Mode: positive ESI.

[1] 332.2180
strong (>30%): 72.081 [C4H10N+] 86.097 [C5H12N+] 87.100 105.066 [C3H9N2O2+] 154.050 [C7H8NO3+] 162.087 [C5H12N3O3+] 172.060 [C7H10NO4+] 186.168
medium (5-30%): 159.092 [C10H11N2+] 258.108
Result: Likely formula C15H29N3O5 ([M+H]+, ion C15H30N3O5+). (p = 0.77). Elutes at 6.4 min.

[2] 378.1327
strong (>30%): 98.061 [C5H8NO+] 128.053 [C6H10NS+] 129.057 [C9H7N+•] 144.066 [C6H10NO3+] 174.058 [C7H12NO2S+] 175.062
medium (5-30%): 145.069 [C7H13OS+] 191.085 [C7H15N2O2S+] 192.088 317.135 [C13H21N2O7+]
Result: Best ion formula, uncertain: C14H24N3O7S+. (p = 0.51). Elutes at 6.5 min.

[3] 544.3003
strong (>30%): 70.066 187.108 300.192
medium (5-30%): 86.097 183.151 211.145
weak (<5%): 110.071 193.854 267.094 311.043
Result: Low-mass fragments fit 86.097 C5H12N+, 70.066 C4H8N+. Commonly read as 70.066 (proline immonium), though other structures fit. No confident formula. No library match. Elutes at 6.5 min.

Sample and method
Source: Streptomyces clavuligerus
Mass spectrometer: Q Exactive
This injection: genotype: nocE overexpression; extract: methanol
Data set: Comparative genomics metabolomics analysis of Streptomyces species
